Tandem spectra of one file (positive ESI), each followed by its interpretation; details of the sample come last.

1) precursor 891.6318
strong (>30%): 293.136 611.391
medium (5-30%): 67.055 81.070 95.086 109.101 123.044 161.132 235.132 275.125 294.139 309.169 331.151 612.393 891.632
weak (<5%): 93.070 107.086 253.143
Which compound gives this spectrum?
By mass alone: 109.101 C8H13+, 95.086 C7H11+, 81.070 C6H9+, 67.055 C5H7+. Observed at 10.3 min.

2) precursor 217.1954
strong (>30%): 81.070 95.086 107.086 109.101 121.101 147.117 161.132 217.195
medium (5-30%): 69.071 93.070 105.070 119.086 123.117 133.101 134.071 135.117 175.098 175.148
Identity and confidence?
Possibly a dimer of the ion at 109.101. By mass alone: 119.086 C9H11+, 109.101 C8H13+, 107.086 C8H11+, 105.070 C8H9+, 95.086 C7H11+, 93.070 C7H9+, 81.070 C6H9+, 69.071 C5H9+. Observed at 9.5 min.

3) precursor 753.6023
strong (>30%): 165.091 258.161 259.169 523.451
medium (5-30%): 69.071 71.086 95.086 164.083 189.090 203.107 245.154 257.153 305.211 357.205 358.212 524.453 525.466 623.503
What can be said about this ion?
By mass alone: 95.086 C7H11+, 71.086 C5H11+, 69.071 C5H9+. Observed at 11.0 min.

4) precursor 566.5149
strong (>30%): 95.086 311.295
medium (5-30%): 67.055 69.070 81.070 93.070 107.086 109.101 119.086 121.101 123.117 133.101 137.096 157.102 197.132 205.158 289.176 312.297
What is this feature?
By mass alone: 157.102 C12H13+, 119.086 C9H11+, 109.101 C8H13+, 107.086 C8H11+, 95.086 C7H11+, 93.070 C7H9+, 81.070 C6H9+, 69.070 C5H9+, 67.055 C5H7+. Observed at 10.5 min.

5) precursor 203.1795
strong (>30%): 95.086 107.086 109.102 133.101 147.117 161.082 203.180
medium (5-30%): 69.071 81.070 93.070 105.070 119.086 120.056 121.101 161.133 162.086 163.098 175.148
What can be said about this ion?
By mass alone: 119.086 C9H11+, 109.102 C8H13+, 107.086 C8H11+, 105.070 C8H9+, 95.086 C7H11+, 93.070 C7H9+, 81.070 C6H9+, 69.071 C5H9+. Observed at 9.5 min.

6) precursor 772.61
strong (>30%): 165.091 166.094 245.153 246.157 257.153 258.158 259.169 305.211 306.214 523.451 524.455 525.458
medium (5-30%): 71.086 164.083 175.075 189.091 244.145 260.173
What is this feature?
By mass alone: 71.086 C5H11+. Observed at 11.0 min.

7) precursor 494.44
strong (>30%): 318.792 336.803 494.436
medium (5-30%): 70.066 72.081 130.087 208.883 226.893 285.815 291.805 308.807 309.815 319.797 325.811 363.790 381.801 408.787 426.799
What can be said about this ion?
By mass alone: 72.081 C4H10N+, 70.066 C4H8N+. Observed at 10.4 min.

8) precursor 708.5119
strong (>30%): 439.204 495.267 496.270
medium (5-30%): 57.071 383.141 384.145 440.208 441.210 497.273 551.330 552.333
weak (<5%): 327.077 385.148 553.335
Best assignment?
By mass alone: 57.071 C4H9+. Observed at 9.9 min.

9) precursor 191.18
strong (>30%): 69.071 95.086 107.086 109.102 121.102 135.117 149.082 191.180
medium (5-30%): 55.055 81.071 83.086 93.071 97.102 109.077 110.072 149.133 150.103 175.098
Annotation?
By mass alone: 109.102 C8H13+, 107.086 C8H11+, 97.102 C7H13+, 95.086 C7H11+, 93.071 C7H9+, 83.086 C6H11+, 81.071 C6H9+, 69.071 C5H9+, 55.055 C4H7+. Observed at 9.4 min.

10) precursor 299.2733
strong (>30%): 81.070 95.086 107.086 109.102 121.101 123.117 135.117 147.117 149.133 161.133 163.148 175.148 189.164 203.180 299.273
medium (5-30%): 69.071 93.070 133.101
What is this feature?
By mass alone: 163.148 C12H19+, 109.102 C8H13+, 107.086 C8H11+, 95.086 C7H11+, 93.070 C7H9+, 81.070 C6H9+, 69.071 C5H9+. Observed at 9.4 min.

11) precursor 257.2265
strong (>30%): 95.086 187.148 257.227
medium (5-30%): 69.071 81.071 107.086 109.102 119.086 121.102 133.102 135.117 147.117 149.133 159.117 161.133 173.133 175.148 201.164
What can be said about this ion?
By mass alone: 173.133 C13H17+, 119.086 C9H11+, 109.102 C8H13+, 107.086 C8H11+, 95.086 C7H11+, 81.071 C6H9+, 69.071 C5H9+. Observed at 9.4 min.

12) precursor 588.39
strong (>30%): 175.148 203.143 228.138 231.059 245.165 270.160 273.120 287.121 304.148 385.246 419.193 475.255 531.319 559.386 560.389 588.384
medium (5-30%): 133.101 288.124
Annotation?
Unknown. Observed at 10.8 min.

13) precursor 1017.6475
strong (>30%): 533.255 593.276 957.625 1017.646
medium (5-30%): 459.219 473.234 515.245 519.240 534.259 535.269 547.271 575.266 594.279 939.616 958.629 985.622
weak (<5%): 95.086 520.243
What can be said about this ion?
By mass alone: 95.086 C7H11+. Observed at 10.6 min.

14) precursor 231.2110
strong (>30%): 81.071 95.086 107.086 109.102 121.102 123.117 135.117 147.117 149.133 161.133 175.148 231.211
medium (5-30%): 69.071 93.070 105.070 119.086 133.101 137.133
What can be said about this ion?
By mass alone: 137.133 C10H17+, 119.086 C9H11+, 109.102 C8H13+, 107.086 C8H11+, 105.070 C8H9+, 95.086 C7H11+, 93.070 C7H9+, 81.071 C6H9+, 69.071 C5H9+. Observed at 9.4 min.

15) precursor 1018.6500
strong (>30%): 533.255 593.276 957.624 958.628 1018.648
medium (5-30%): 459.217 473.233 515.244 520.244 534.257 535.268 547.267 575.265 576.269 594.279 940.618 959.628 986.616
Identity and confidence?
Not annotated. Observed at 10.6 min.

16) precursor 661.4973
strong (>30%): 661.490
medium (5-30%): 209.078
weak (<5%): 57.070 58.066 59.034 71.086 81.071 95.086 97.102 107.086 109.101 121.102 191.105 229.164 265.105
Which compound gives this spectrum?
By mass alone: 95.086 C7H11+, 81.071 C6H9+, 71.086 C5H11+. Observed at 10.2 min.

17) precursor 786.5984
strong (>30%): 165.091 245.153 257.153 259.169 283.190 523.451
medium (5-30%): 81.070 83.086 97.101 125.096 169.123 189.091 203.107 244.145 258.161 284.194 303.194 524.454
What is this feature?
By mass alone: 97.101 C7H13+, 83.086 C6H11+, 81.070 C6H9+. Observed at 10.7 min.

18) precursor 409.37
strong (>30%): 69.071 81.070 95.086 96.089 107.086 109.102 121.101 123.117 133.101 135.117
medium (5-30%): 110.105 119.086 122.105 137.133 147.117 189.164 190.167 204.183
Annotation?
By mass alone: 137.133 C10H17+, 119.086 C9H11+, 109.102 C8H13+, 107.086 C8H11+, 95.086 C7H11+, 81.070 C6H9+, 69.071 C5H9+. Observed at 9.4 min.

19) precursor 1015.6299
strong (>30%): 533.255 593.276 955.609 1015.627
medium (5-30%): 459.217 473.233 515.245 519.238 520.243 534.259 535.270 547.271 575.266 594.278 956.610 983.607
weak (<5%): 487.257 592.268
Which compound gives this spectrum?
No annotation. Observed at 10.7 min.

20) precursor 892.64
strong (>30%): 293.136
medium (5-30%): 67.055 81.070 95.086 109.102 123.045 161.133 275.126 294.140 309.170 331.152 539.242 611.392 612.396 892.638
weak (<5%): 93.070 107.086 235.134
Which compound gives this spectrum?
By mass alone: 109.102 C8H13+, 95.086 C7H11+, 81.070 C6H9+, 67.055 C5H7+. Observed at 10.3 min.

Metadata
Source: Euphorbiaceae
Mass spectrometer: Q-Exactive Plus
Preparation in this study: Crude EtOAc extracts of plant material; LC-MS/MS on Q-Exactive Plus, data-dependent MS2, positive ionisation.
Extract: ethyl acetate
Setting: New Caledonia
Material: plant crude extract
Method: Q-Exactive Plus, ddMS2, positive mode
Data set: New Caledonian Euphorbiaceae part2
